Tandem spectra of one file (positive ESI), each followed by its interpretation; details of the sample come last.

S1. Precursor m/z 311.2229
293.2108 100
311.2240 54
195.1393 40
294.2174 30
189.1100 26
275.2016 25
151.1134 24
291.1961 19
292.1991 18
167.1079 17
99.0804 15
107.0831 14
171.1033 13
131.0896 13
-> C18H31O4+; most likely C18H30O4 as [M+H]+. No structure assigned. Observed at 4.5 min.

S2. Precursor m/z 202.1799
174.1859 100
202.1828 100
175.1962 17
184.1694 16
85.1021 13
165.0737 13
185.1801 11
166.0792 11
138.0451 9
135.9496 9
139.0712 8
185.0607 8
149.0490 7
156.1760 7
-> Losses from the precursor: H2O to 184.1694, CO to 174.1859. Low-mass fragments fit 174.1859 C10H24NO+, 85.1021 C6H13+. Formula candidates: C11H24NO2+ 0.42. Observed at 4.5 min.

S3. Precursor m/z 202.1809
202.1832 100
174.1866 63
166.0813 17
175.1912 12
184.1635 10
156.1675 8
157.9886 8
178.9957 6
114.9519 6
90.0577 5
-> Losses from the precursor: CO to 174.1866. Low-mass fragments fit 174.1866 C10H24NO+. Formula candidates: C11H24NO2+ 0.09. Observed at 4.5 min.

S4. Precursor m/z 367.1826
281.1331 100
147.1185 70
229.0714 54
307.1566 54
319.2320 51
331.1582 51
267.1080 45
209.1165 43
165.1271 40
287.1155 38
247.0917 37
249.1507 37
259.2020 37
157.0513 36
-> No annotation. Observed at 4.5 min.

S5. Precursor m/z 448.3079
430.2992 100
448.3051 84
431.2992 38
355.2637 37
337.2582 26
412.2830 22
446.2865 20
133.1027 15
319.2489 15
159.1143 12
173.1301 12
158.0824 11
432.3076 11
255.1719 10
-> Tentative composition C26H42NO5+. This scan alone may not settle the call. Observed at 4.6 min.

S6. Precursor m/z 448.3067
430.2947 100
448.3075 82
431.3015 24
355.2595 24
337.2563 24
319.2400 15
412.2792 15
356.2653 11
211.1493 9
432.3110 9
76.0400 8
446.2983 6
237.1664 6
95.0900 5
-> The ion is C26H42NO5+. This scan alone may not settle the call. (p = 0.93). Observed at 4.6 min.
Peak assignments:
- m/z 448.3075 precursor
- m/z 431.3015 C26H41NO4+•
- m/z 430.2947 C26H40NO4+ (loss of H2O)
- m/z 211.1493 C16H19+
- m/z 76.0400 C2H6NO2+

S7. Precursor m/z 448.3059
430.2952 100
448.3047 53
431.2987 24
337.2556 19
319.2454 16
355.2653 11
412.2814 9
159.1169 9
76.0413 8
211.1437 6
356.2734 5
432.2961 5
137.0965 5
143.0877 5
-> [M+H-H2O]+ of C26H43NO6; a weak lead is glycocholic acid, CC(CCC(=O)NCC(=O)O)C1CCC2C3C(O)CC4CC(O)CCC4(C)C3CC(O)C12C or something close to it. Class: Steroids and steroid derivatives. This scan alone may not settle the call. (p = 0.52). Observed at 4.6 min.
Peak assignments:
- m/z 448.3047 precursor
- m/z 430.2952 C26H40NO4+ (loss of H2O)
- m/z 355.2653 C24H35O2+ (loss of C2H7NO3)
- m/z 159.1169 C12H15+
- m/z 137.0965 C9H13O+

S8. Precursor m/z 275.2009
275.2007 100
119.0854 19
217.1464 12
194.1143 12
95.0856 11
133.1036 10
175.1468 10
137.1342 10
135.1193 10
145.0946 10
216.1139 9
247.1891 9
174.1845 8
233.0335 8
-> Tentative composition C18H27O2+. Observed at 4.6 min.

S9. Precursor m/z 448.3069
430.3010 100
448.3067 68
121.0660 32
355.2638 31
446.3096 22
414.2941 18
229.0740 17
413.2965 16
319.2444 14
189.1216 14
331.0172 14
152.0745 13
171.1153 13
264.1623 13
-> C26H42NO5+; most likely C26H41NO5 as [M+H]+. No structure assigned. Observed at 4.6 min.

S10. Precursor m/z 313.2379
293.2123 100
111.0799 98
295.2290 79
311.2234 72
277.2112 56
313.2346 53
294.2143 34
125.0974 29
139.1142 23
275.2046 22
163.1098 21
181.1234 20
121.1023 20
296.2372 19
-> Losses from the precursor: H2O to 295.2290. Formula candidates: C18H33O4+ 0.90. The first would be C18H32O4 as [M+H]+. If C18H33O4+: main product ions: 295.2290 C18H31O3+, 181.1234 C11H17O2+, 121.1023 C9H13+, 111.0799 C7H11O+. Observed at 4.6 min.

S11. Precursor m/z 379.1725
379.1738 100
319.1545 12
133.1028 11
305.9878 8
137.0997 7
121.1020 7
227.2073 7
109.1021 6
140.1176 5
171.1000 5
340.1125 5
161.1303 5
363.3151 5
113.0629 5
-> Tentative composition C18H28NaO7+. Observed at 4.6 min.

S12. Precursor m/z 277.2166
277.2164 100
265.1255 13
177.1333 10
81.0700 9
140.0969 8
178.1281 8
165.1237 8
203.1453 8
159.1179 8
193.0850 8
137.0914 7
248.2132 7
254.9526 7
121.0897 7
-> Tentative composition C18H29O2+. Observed at 4.7 min.

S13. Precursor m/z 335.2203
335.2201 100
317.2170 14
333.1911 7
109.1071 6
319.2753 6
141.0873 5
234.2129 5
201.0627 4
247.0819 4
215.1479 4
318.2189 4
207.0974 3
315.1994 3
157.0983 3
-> Tentative composition C18H32NaO4+. This scan alone may not settle the call. Observed at 4.7 min.

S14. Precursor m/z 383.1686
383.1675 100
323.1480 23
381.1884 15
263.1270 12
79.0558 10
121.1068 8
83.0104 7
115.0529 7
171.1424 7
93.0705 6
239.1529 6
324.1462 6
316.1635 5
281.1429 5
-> Tentative composition C17H28NaO8+. This scan alone may not settle the call. Observed at 4.7 min.

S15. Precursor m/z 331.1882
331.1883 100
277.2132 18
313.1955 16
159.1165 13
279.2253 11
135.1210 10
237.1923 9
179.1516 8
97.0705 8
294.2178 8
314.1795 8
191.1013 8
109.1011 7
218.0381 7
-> Tentative composition C18H28NaO4+. Observed at 4.8 min.

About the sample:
Organism: Homo sapiens
Mass spectrometer: maXis
Study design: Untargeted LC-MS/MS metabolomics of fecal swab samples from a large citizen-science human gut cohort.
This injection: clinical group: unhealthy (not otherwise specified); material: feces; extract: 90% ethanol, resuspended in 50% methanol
Title: AmericanGut3K dataset
Tags: Fecal
MassIVE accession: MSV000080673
